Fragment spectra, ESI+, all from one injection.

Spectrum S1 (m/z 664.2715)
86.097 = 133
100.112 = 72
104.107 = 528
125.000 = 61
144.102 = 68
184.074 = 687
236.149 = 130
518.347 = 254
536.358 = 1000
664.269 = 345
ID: Small ions: 144.102 C7H14NO2+, 104.107 C5H14NO+, 100.112 C6H14N+, 86.097 C5H12N+. Possible markers: 104.107 (choline). tR 567 s.

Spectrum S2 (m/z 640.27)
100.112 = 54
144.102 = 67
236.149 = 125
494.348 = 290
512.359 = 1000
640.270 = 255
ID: Small ions: 144.102 C7H14NO2+, 100.112 C6H14N+. tR 570 s.

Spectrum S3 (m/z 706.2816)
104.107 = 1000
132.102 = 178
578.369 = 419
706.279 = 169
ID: Small ions: 132.102 C6H14NO2+, 104.107 C5H14NO+. Possible markers: 104.107 (choline). tR 577 s.

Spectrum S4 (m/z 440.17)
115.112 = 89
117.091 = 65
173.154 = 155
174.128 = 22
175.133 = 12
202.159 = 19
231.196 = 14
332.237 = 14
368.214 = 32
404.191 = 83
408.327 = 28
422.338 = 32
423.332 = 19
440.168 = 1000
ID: Small ions: 174.128 C12H16N+, 173.154 C10H21O2+, 117.091 C6H13O2+, 115.112 C7H15O+. tR 602 s.

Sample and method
Source given for the study: environmental samples
Instrument: Q Exactive
Preparation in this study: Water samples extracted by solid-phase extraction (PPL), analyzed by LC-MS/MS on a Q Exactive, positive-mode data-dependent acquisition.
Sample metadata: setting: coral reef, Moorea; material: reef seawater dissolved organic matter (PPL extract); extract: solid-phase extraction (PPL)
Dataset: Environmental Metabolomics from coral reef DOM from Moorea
